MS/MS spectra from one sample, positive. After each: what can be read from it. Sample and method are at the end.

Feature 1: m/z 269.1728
(93.0705,0.344) (C7H9+); (95.0860,0.304) (C7H11+); (105.0704,0.392) (C8H9+); (107.0860,0.500) (C8H11+); (119.0857,0.473) (C9H11+); (121.0652,0.371) (C8H9O+); (121.1015,0.440) (C9H13+); (123.0808,0.294) (C8H11O+); (125.0963,0.366) (C8H13O+); (131.0856,0.385) (C10H11+); (133.1012,0.359) (C10H13+); (135.0805,0.469) (C9H11O+); (145.1013,0.749) (C11H13+); (147.1169,0.305) (C11H15+); (149.0600,0.321); (149.0963,0.603) (C10H13O+); (159.1169,0.314) (C12H15+); (163.0754,0.422); (163.1121,0.593) (C11H15O+); (173.0962,0.357) (C12H13O+ loss of C3H12O3); (173.1326,0.619) (C13H17+ loss of C2H8O4); (177.0553,0.393); (177.0911,0.757); (191.1068,1.000) (C12H15O2+ loss of C3H10O2); (195.1017,0.375) (C11H15O3+ loss of C4H10O); (205.1225,0.307) (C13H17O2+ loss of C2H8O2); (205.1592,0.421) (C14H21O+ loss of CH2O2 + H2O); (209.0811,0.477); (209.1173,0.862) (C12H17O3+ loss of C3H8O); (219.1015,0.411); (223.1319,0.364); (233.1537,0.656) (C15H21O2+ loss of 2 H2O); (237.1124,0.722); (251.1277,0.422); (251.1647,0.411) (C15H23O3+ loss of H2O); (269.1747,0.802) (C15H25O4+ (precursor))
ID: Likely formula C15H24O4 ([M+H]+, ion C15H25O4+). Retention 250 s.

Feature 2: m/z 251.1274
(93.0705,0.351) (C7H9+); (95.0861,0.260) (C7H11+); (105.0703,0.346) (C8H9+); (107.0859,0.464) (C8H11+); (119.0859,0.362) (C9H11+); (121.1016,0.321) (C9H13+); (131.0857,0.315) (C10H11+); (133.1015,0.295) (C10H13+); (135.0806,0.368) (C9H11O+); (137.0963,0.519) (C9H13O+); (145.1014,0.632) (C11H13+); (147.0807,0.238) (C10H11O+); (147.1169,0.293) (C11H15+); (149.0964,0.384) (C10H13O+); (159.1174,0.313) (C12H15+ loss of C2H4O4); (163.0755,0.385) (C10H11O2+ loss of C4H8O2); (163.1118,0.492) (C11H15O+ loss of C3H4O3); (173.0964,0.409) (C12H13O+ loss of C2H6O3); (173.1329,0.314) (C13H17+ loss of CH2O4); (175.1119,0.242) (C12H15O+ loss of C2H4O3); (177.0550,0.247) (C10H9O3+ loss of C4H10O); (177.0909,0.387) (C11H13O2+ loss of C3H6O2); (187.1121,0.272) (C13H15O+ loss of CH2O2 + H2O); (187.1484,0.313); (191.0704,0.617) (C11H11O3+ loss of C3H8O); (191.1067,0.673) (C12H15O2+ loss of C2H4O2); (191.1433,0.250); (205.1226,0.542) (C13H17O2+ loss of CH2O2); (205.1589,0.292); (215.1433,0.248); (219.0655,0.347); (219.1008,0.245); (233.0813,0.273); (233.1178,0.574) (C14H17O3+ loss of H2O); (233.1538,0.699); (251.1284,1.000) (C14H19O4+ (precursor))
ID: Composition C14H19O4+; not identified further. Retention 243 s.

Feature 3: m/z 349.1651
(105.0702,0.211) (C8H9+); (107.0859,0.275) (C8H11+); (109.0654,0.259) (C7H9O+); (113.0602,0.529) (C6H9O2+); (114.0634,0.212); (119.0858,0.274) (C9H11+); (133.1015,0.220) (C10H13+); (135.0807,0.281) (C9H11O+); (145.1017,0.304) (C11H13+); (147.0809,0.213) (C10H11O+); (159.0806,0.211) (C11H11O+); (161.0962,0.230) (C11H13O+); (171.1175,0.247) (C13H15+); (173.0963,0.236) (C12H13O+); (185.0963,0.213) (C13H13O+); (201.0916,0.260) (C13H13O2+); (211.1126,0.265) (C15H15O+); (215.1056,0.259); (225.1281,0.283) (C16H17O+); (229.1215,0.330); (239.1087,0.227) (C16H15O2+); (239.1449,0.226) (C17H19O+); (243.1006,0.235); (243.1381,0.356) (C16H19O2+); (271.0979,0.246) (C16H15O4+ loss of C3H10O2); (271.1335,0.345) (C17H19O3+ loss of C2H6O3); (285.1493,0.448) (C18H21O3+ loss of CH2O2 + H2O); (289.1076,0.265) (C16H17O5+ loss of C3H8O); (289.1442,0.298) (C17H21O4+ loss of C2H4O2); (303.1600,0.311) (C18H23O4+ loss of CH2O2); (313.1432,0.296) (C19H21O4+ loss of 2 H2O); (313.1801,0.348); (317.1018,0.349); (331.1544,0.615) (C19H23O5+ loss of H2O); (331.1909,0.498); (349.1656,1.000) (C19H25O6+ (precursor))
ID: Likely formula C19H24O6 ([M+H]+, ion C19H25O6+). Retention 244 s.
Candidates for C19H24O6 [M+H]+, with the chance of each: Abyssomicin I, CC1CCC(=O)C2=C3OC4(C)C(C)CC3(OC2=O)C(C=CC1O)C4O 28%; Eurycomalactone, CC1=CC(=O)C(O)C2(C)C1CC(=O)C1(C)C3C(=O)OC(C3C)C(O)C12 12%; Eremantholide A, CC1=CC2OC(=O)C3(C)C2C(CC2(C)OC1=CC2=O)OC3(O)C(C)C 6%; not listed 54%

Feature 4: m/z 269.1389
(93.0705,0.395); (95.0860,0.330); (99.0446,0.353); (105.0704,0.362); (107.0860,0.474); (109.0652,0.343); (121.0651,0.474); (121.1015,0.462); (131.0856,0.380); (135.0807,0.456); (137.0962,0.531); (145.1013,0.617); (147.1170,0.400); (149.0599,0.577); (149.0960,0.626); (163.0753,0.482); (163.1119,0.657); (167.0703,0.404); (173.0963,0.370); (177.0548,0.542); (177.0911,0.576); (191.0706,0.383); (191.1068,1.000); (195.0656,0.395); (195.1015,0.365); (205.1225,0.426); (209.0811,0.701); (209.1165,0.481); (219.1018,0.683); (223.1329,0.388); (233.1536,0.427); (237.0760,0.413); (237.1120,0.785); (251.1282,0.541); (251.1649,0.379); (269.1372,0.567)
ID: Neutral losses: H2O to 251.1282, CH2O2 + H2O to 205.1225, C5H8O4 to 137.0962, C6H10O5 to 107.0860. Tentative formulas, best first: C14H21O5+, score 0.88. Under C14H21O5+: fragments: 251.1282 C14H19O4+, 237.1120 C13H17O4+, 223.1329 C13H19O3+, 219.1018 C13H15O3+, 209.0811 C11H13O4+, 205.1225 C13H17O2+, 195.1015 C11H15O3+, 195.0656 C10H11O4+, 191.1068 C12H15O2+, 191.0706 C11H11O3+, 177.0911 C11H13O2+, 173.0963 C12H13O+, 167.0703 C9H11O3+, 163.1119 C11H15O+, 163.0753 C10H11O2+, 149.0960 C10H13O+, 149.0599 C9H9O2+, 147.1170 C11H15+, 145.1013 C11H13+, 137.0962 C9H13O+, 135.0807 C9H11O+, 131.0856 C10H11+, 121.1015 C9H13+, 121.0651 C8H9O+, 109.0652 C7H9O+, 107.0860 C8H11+, 105.0704 C8H9+, 99.0446 C5H7O2+, 95.0860 C7H11+, 93.0705 C7H9+. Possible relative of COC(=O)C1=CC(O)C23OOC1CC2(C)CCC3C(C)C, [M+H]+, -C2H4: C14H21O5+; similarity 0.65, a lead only. Retention 244 s.

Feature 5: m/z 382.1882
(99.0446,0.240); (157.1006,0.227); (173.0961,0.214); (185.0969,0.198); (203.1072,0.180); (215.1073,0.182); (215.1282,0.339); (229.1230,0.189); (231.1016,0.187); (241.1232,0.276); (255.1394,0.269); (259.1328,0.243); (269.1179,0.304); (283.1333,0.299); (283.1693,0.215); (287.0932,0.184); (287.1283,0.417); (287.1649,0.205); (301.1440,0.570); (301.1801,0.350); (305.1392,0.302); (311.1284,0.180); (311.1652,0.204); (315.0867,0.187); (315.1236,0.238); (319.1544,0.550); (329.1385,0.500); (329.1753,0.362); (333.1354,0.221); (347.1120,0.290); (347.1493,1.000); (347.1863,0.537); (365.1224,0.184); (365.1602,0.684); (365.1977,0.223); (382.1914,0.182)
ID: Reads as metal adduct ion. Retention 235 s.

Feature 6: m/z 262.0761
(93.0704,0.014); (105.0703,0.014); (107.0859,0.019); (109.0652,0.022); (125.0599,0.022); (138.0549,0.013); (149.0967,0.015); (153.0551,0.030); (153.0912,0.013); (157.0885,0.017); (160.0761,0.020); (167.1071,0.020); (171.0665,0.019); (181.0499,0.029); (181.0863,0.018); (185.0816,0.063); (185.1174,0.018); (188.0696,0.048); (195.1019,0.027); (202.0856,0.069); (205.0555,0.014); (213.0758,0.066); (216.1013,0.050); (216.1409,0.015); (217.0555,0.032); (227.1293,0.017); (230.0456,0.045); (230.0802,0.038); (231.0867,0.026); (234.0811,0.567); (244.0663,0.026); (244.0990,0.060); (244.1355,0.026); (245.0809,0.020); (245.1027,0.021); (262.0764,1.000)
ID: Probably not a sample metabolite as such: calcium adduct ion, CaC12H16NO3+. Retention 240 s.

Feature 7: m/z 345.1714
(91.0549,0.157) (C7H7+); (93.0706,0.206) (C7H9+); (95.0862,0.179) (C7H11+); (99.0448,0.156) (C5H7O2+); (105.0705,0.178) (C8H9+); (107.0863,0.203) (C8H11+); (109.0654,0.158) (C7H9O+); (119.0858,0.191) (C9H11+); (121.0653,0.195) (C8H9O+); (135.0803,0.227) (C9H11O+); (137.0600,0.186) (C8H9O2+); (145.1016,0.164) (C11H13+); (147.0805,0.221) (C10H11O+); (157.1017,0.168) (C12H13+); (159.1167,0.178) (C12H15+); (161.0597,0.196) (C10H9O2+); (161.0961,0.201) (C11H13O+); (163.0753,0.193) (C10H11O2+); (173.0965,0.190) (C12H13O+); (175.0759,0.214) (C11H11O2+); (201.0472,0.454); (203.1071,0.166) (C13H15O2+); (211.1120,0.161) (C15H15O+); (225.1279,0.169) (C16H17O+); (231.0650,0.301) (C13H11O4+); (235.0951,0.188); (239.1433,0.196) (C17H19O+); (267.1381,0.180) (C18H19O2+ loss of C2H6O3); (278.1104,0.225); (281.1542,0.298) (C19H21O2+ loss of CH2O2 + H2O); (285.1142,0.194) (C17H17O4+ loss of C3H8O); (285.1499,0.167) (C18H21O3+ loss of C2H4O2); (299.1651,0.259) (C19H23O3+ loss of CH2O2); (327.1237,0.230); (327.1594,0.484) (C20H23O4+ loss of H2O); (345.1700,1.000) (C20H25O5+ (precursor))
ID: Likely formula C20H24O5 ([M+H]+, ion C20H25O5+). Retention 249 s.

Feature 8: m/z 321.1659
(107.0861,0.185) (C8H11+); (119.0858,0.176) (C9H11+); (123.0808,0.170) (C8H11O+); (131.0855,0.165) (C10H11+); (135.0806,0.167) (C9H11O+); (143.0858,0.163) (C11H11+); (145.1013,0.202) (C11H13+); (159.0806,0.200) (C11H11O+); (159.1169,0.216) (C12H15+); (161.0962,0.155) (C11H13O+); (171.1171,0.181) (C13H15+); (173.0961,0.230) (C12H13O+); (177.0913,0.156) (C11H13O2+); (187.1122,0.209) (C13H15O+); (197.1328,0.192) (C15H17+); (201.0911,0.252) (C13H13O2+); (201.1279,0.209) (C14H17O+); (215.1072,0.263) (C14H15O2+); (215.1431,0.224) (C15H19O+); (229.0861,0.203); (229.1226,0.238) (C15H17O2+ loss of CH9NaO3); (233.1165,0.154) (C12H18NaO3+ loss of C4H8O2); (243.1015,0.254); (243.1382,0.316); (257.1171,0.201); (257.1534,0.305) (C15H22NaO2+ loss of CH2O2 + H2O); (261.0768,0.211); (261.1129,0.212); (261.1485,0.271); (275.1285,0.246); (275.1645,0.338) (C15H24NaO3+ loss of CH2O2); (285.1491,0.291); (289.1084,0.174); (303.1236,0.169); (303.1597,0.565) (C16H24NaO4+ loss of H2O); (321.1694,1.000) (C16H26NaO5+ (precursor))
ID: Tentative composition C16H26NaO5+. Another ion of the same compound would help confirm this. Retention 244 s.

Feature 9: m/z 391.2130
(81.0709,0.106) (C6H9+); (93.0707,0.108) (C7H9+); (95.0498,0.130) (C6H7O+); (95.0865,0.107) (C7H11+); (105.0707,0.130) (C8H9+); (107.0858,0.139) (C8H11+); (109.0656,0.115) (C7H9O+); (119.0859,0.153) (C9H11+); (121.0651,0.133) (C8H9O+); (131.0866,0.107) (C10H11+); (133.1019,0.110) (C10H13+); (135.0810,0.187) (C9H11O+); (145.1021,0.115) (C11H13+); (147.0808,0.121) (C10H11O+); (149.0235,1.000) (C8H5O3+); (159.1178,0.118) (C12H15+); (161.0969,0.116) (C11H13O+); (165.0920,0.112) (C10H13O2+); (167.0347,0.106) (C8H7O4+); (175.1122,0.121) (C12H15O+); (189.0907,0.125) (C12H13O2+); (225.1290,0.118) (C16H17O+); (253.1602,0.113) (C18H21O+); (267.1390,0.116); (285.1504,0.108) (C18H21O3+); (295.1342,0.120) (C19H19O3+ loss of C3H12O3); (299.1662,0.106) (C19H23O3+ loss of C3H8O3); (309.1507,0.108) (C20H21O3+ loss of C2H10O3); (313.1449,0.153) (C19H21O4+ loss of C3H10O2); (327.1599,0.154) (C20H23O4+ loss of C2H8O2); (327.1976,0.139) (C21H27O3+ loss of CH2O2 + H2O); (345.1716,0.125) (C20H25O5+ loss of C2H6O); (355.1925,0.130) (C22H27O4+ loss of 2 H2O); (373.1636,0.220); (373.2003,0.147) (C22H29O5+ loss of H2O); (391.2130,0.332) (C22H31O6+ (precursor))
ID: Tentative composition C22H31O6+. Retention 247 s.

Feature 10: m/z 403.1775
(81.0707,0.042) (C6H9+); (95.0499,0.035); (95.0860,0.037); (105.0705,0.040); (107.0862,0.041) (C8H11+); (109.0653,0.057) (C7H9O+); (119.0862,0.046) (C9H11+); (121.0653,0.033); (121.1018,0.035); (133.1016,0.032); (135.0809,0.043) (C9H11O+); (137.0964,0.042) (C9H13O+); (145.1016,0.043) (C11H13+); (147.0808,0.041) (C10H11O+); (149.0967,0.040) (C10H13O+); (157.1018,0.037); (159.1176,0.032); (161.0960,0.049) (C11H13O+); (163.0754,0.036); (165.0702,0.041) (C13H9+); (165.0919,0.034); (166.0777,0.118) (C13H10+•); (173.0965,0.045) (C12H13O+); (175.1122,0.041) (C12H15O+); (187.1127,0.040); (201.0468,1.000); (201.1260,0.033); (325.1440,0.039); (339.1593,0.057); (339.1974,0.032); (343.1560,0.034); (357.1699,0.032); (367.1911,0.046); (385.1645,0.044); (385.2046,0.070); (403.1737,0.221)
ID: Tentatively COC(=O)COCCN1CCN(C(c2ccccc2)c2ccc(Cl)cc2)CC1 or a related isomer (C22H27ClN2O3, [M+H]+). Likely class: Benzene and substituted derivatives. Retention 247 s.

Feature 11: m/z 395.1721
(81.0706,0.110) (C6H9+); (93.0704,0.119) (C7H9+); (95.0496,0.128) (C6H7O+); (99.0446,0.114) (C5H7O2+); (105.0706,0.110) (C8H9+); (107.0857,0.113) (C8H11+); (109.0653,0.123) (C7H9O+); (119.0860,0.120) (C9H11+); (121.1017,0.102) (C9H13+); (123.0807,0.133) (C8H11O+); (125.0601,0.108) (C7H9O2+); (135.0811,0.125) (C9H11O+); (145.1015,0.117) (C11H13+); (161.0959,0.116) (C11H13O+); (163.0755,0.123) (C10H11O2+); (173.0959,0.116) (C12H13O+); (177.0916,0.113) (C11H13O2+); (187.1115,0.141) (C13H15O+); (189.0915,0.108) (C12H13O2+); (201.0917,0.101) (C13H13O2+); (211.1124,0.102) (C15H15O+); (215.1078,0.130) (C14H15O2+); (229.1224,0.175) (C15H17O2+); (243.1385,0.127) (C16H19O2+); (253.1216,0.122) (C17H17O2+); (257.1183,0.134) (C16H17O3+); (271.1335,0.119) (C17H19O3+); (299.1280,0.164) (C18H19O4+ loss of C2H8O4); (313.1444,0.114) (C19H21O4+ loss of CH6O4); (317.1394,0.163) (C18H21O5+ loss of C2H6O3); (331.1547,0.146) (C19H23O5+ loss of CH2O2 + H2O); (345.1332,0.108) (C19H21O6+ loss of CH6O2); (359.1493,0.102) (C20H23O6+ loss of 2 H2O); (363.2256,1.000); (377.1574,0.177); (395.1694,0.293) (C20H27O8+ (precursor))
ID: Likely formula C20H26O8 ([M+H]+, ion C20H27O8+). Retention 237 s.

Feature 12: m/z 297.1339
(107.0861,0.377) (C8H11+); (119.0859,0.375) (C9H11+); (131.0857,0.300) (C10H11+); (133.1017,0.341) (C10H13+); (135.0807,0.418) (C9H11O+); (145.1014,0.436) (C11H13+); (149.0599,0.352) (C9H9O2+); (149.0965,0.446) (C10H13O+); (159.0808,0.418) (C11H11O+); (159.1170,0.395) (C12H15+); (163.0756,0.444) (C10H11O2+); (163.1119,0.305) (C11H15O+); (173.0965,0.471) (C12H13O+); (177.0913,0.580) (C11H13O2+); (187.0762,0.307) (C12H11O2+); (187.1119,0.350) (C13H15O+); (191.0707,0.390) (C11H11O3+); (191.1069,0.657) (C12H15O2+); (201.0912,0.460) (C13H13O2+ loss of C2H8O4); (201.1278,0.461) (C14H17O+ loss of CH4O5); (205.0501,0.362); (205.0862,0.771) (C12H13O3+ loss of C3H8O3); (205.1225,0.466) (C13H17O2+ loss of C2H4O4); (219.0671,0.294) (C12H11O4+ loss of C3H10O2); (219.1019,0.918) (C13H15O3+ loss of C2H6O3); (219.1376,0.429) (C14H19O2+ loss of CH2O4); (233.1170,0.445) (C14H17O3+ loss of CH2O2 + H2O); (237.1123,0.517) (C13H17O4+ loss of C2H4O2); (238.2169,1.000); (247.0966,0.543) (C14H15O4+ loss of CH6O2); (251.1270,0.348); (261.1488,0.397); (265.1080,0.464) (C14H17O5+ loss of CH4O); (279.1236,0.572) (C15H19O5+ loss of H2O); (279.1595,0.405); (297.1331,0.311) (C15H21O6+ (precursor))
ID: Likely formula C15H20O6 ([M+H]+, ion C15H21O6+). Retention 236 s.

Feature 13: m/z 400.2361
(99.0446,0.242) (C5H7O2+); (107.0861,0.281) (C8H11+); (119.0858,0.247) (C9H11+); (123.0807,0.239) (C8H11O+); (135.0806,0.269) (C9H11O+); (161.0966,0.246) (C11H13O+); (165.0911,0.340) (C10H13O2+); (187.1120,0.226) (C13H15O+); (205.1223,0.334) (C13H17O2+); (227.1071,0.230); (245.1176,0.313); (255.2435,0.236); (259.1333,0.288); (273.1130,0.295); (273.1836,0.224); (275.1646,0.256) (C17H23O3+); (283.1700,0.316) (C19H23O2+); (287.1286,0.366) (C17H19O4+); (291.1237,0.250); (291.1598,0.241) (C17H23O4+); (293.1759,0.244) (C17H25O4+); (301.1440,0.242) (C18H21O4+ loss of C2H13NO3); (301.1805,0.552) (C19H25O3+ loss of CH9NO4); (305.1023,0.233); (305.1392,0.363) (C17H21O5+ loss of C3H13NO2); (311.1637,0.252) (C20H23O3+ loss of H11NO4); (319.1548,0.446) (C18H23O5+ loss of C2H11NO2); (319.1914,0.896) (C19H27O4+ loss of CH7NO3); (329.1757,0.615) (C20H25O4+ loss of H9NO3); (333.1338,0.375); (337.1653,0.331) (C18H25O6+ loss of C2H9NO); (347.1486,0.476); (347.1863,1.000) (C20H27O5+ loss of 2 H2O + NH3); (351.1448,0.265); (365.1594,0.698); (365.1971,0.877) (C20H29O6+ loss of H2O + NH3)
ID: Likely formula C20H30O7 ([M+NH4]+, ion C20H34NO7+). Retention 235 s.

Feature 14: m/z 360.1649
(105.0704,0.256) (C8H9+); (167.0704,0.677) (C9H11O3+); (177.0913,0.352) (C11H13O2+); (183.1022,0.266) (C10H15O3+); (187.0762,0.267) (C12H11O2+); (187.1118,0.266) (C13H15O+); (191.0706,0.247) (C11H11O3+); (191.1070,0.306) (C12H15O2+); (205.0864,0.380); (205.1224,0.243) (C13H17O2+); (209.0810,0.264) (C11H13O4+); (215.1069,0.256) (C14H15O2+); (219.1015,0.300) (C13H15O3+); (233.0807,0.566) (C13H13O4+); (233.1172,0.350) (C14H17O3+); (237.0761,0.684); (237.1119,0.313) (C13H17O4+); (247.0962,0.393) (C14H15O4+); (247.1326,0.375) (C15H19O3+); (251.0917,0.288) (C13H15O5+); (261.0768,0.266) (C14H13O5+ loss of C2H13NO3); (265.0720,0.409) (C13H13O6+ loss of C3H13NO2); (265.1065,0.531) (C14H17O5+ loss of C2H9NO3); (265.1415,0.281); (269.1019,0.363) (C13H17O6+ loss of C3H9NO2); (275.1282,0.331); (279.1237,0.301) (C15H19O5+ loss of CH7NO3); (283.1187,0.283) (C14H19O6+ loss of C2H7NO2); (293.1026,0.649) (C15H17O6+ loss of CH9NO2); (293.1389,0.531); (307.1183,0.245) (C16H19O6+ loss of 2 H2O + NH3); (307.1544,0.446); (311.1132,1.000) (C15H19O7+ loss of CH7NO); (311.1494,0.331); (325.1287,0.530) (C16H21O7+ loss of H2O + NH3); (325.1650,0.546)
ID: Tentative composition C16H26NO8+. Retention 239 s.

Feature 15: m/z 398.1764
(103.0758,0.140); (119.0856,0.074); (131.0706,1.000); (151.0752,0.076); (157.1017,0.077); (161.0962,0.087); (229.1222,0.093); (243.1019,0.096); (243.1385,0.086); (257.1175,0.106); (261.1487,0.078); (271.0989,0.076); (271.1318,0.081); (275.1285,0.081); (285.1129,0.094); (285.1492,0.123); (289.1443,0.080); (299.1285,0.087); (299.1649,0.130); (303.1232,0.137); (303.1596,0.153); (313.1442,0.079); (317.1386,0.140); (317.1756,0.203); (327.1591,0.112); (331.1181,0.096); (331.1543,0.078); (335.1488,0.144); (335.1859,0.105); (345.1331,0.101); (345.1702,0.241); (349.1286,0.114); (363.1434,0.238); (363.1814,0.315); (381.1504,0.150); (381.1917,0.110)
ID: Neutral losses: NH3 to 381.1504. Fragments with one fitting formula: 157.1017 C12H13+, 119.0856 C9H11+. Retention 243 s.

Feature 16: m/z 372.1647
(107.0861,0.280) (C8H11+); (150.0775,0.311) (C5H12NO4+); (161.0964,0.266) (C11H13O+); (173.0963,0.273) (C12H13O+); (203.1070,0.365) (C13H15O2+); (217.0865,0.371); (217.1223,0.290) (C14H17O2+); (231.1024,0.394) (C14H15O3+); (231.1382,0.369) (C15H19O2+); (235.0964,0.281) (C13H15O4+); (241.1224,0.319) (C16H17O2+); (245.0822,0.355) (C14H13O4+); (245.1176,0.384) (C15H17O3+); (249.1122,0.277) (C14H17O4+); (259.0974,0.289) (C15H15O4+); (259.1335,0.599) (C16H19O3+); (263.0924,0.322) (C14H15O5+); (263.1284,0.342) (C15H19O4+); (273.1486,0.366); (277.1077,0.536) (C15H17O5+ loss of C2H9NO3); (277.1441,0.474) (C16H21O4+ loss of CH5NO4); (287.1290,0.341); (291.1237,0.436) (C16H19O5+ loss of CH7NO3); (291.1599,0.496); (295.1184,0.273) (C15H19O6+ loss of C2H7NO2); (305.1028,0.485) (C16H17O6+ loss of CH9NO2); (305.1392,0.386); (309.1343,0.359) (C16H21O6+ loss of CH5NO2); (309.1700,0.273); (319.1549,0.802); (323.1132,0.547) (C16H19O7+ loss of CH7NO); (323.1497,0.390); (337.1285,0.708) (C17H21O7+ loss of H2O + NH3); (337.1656,1.000); (355.1396,0.356) (C17H23O8+ loss of NH3); (355.1774,0.361)
ID: Composition C17H26NO8+; not identified further. Retention 238 s.

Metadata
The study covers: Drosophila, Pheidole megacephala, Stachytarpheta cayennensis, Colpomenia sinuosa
Instrument: Q Exactive
Material: seawater dissolved organic matter
Latitude and longitude as deposited: 21.64 N, 158.06 W
Method: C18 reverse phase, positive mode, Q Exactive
Extract: methanol (100%)
Data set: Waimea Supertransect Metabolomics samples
